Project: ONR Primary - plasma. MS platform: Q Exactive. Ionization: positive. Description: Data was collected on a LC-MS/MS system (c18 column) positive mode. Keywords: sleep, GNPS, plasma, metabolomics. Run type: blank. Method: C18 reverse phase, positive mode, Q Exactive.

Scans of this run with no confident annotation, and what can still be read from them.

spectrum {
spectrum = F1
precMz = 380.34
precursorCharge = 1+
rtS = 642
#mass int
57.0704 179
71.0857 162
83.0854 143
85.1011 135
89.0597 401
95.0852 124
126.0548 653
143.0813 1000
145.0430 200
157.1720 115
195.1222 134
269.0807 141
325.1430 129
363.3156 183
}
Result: Unknown.

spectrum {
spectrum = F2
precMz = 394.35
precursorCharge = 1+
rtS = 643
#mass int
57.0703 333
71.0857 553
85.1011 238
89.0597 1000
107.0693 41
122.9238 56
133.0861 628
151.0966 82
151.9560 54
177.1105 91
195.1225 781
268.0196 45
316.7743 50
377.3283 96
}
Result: Not annotated.

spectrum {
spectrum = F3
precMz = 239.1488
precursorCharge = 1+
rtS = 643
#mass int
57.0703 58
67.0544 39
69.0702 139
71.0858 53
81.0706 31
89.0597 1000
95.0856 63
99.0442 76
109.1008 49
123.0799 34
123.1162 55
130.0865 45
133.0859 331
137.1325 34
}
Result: Not annotated.

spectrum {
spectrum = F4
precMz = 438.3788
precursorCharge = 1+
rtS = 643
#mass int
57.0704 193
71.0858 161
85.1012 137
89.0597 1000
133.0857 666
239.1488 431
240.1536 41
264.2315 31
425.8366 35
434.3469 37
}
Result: Not annotated.

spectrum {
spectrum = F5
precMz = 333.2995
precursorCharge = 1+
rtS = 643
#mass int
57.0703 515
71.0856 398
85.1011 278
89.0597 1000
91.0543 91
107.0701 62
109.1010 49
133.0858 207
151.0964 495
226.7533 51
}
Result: Unknown.

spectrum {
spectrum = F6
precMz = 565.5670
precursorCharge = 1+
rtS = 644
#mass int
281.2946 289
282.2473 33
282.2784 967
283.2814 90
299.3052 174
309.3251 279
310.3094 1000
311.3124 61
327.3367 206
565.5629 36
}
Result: Unassigned.

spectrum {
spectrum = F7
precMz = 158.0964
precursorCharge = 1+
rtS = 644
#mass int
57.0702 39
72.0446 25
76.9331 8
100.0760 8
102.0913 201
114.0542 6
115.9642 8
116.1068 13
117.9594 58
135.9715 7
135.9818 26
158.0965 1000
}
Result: Not annotated.

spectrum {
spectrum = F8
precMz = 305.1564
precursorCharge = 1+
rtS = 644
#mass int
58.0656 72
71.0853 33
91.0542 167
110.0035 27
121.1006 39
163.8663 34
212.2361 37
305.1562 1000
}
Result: No annotation.

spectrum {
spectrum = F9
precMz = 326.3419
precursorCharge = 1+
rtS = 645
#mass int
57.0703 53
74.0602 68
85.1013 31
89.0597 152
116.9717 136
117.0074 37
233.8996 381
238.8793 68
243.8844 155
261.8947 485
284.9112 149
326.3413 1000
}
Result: No annotation.

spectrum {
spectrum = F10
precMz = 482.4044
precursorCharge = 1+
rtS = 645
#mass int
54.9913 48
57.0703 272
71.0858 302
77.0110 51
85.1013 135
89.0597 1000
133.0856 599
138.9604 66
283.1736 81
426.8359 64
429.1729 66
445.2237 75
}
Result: Not annotated.

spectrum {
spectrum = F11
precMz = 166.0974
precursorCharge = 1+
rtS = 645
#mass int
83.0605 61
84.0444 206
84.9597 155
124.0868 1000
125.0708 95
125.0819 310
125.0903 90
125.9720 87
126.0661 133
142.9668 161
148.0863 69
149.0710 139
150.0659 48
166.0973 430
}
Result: No confident match or formula.

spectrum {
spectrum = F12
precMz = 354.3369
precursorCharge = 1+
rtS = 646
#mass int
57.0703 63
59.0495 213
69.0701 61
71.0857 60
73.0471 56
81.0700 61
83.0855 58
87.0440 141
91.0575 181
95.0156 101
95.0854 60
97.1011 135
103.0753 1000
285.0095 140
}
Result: Unassigned.

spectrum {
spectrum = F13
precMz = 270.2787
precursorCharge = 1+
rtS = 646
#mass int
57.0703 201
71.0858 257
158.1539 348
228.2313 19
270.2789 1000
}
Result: Unassigned.

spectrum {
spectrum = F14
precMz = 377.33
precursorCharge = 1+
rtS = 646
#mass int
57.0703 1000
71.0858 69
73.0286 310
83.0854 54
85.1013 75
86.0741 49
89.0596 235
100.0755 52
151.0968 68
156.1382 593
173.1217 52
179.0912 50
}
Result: Unknown.

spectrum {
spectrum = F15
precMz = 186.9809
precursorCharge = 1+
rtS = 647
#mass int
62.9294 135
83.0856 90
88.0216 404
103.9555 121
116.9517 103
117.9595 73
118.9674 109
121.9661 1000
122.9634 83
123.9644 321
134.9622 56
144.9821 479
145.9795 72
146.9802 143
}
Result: Likely inorganic or metal-containing ion. Estimated probability 0.80.
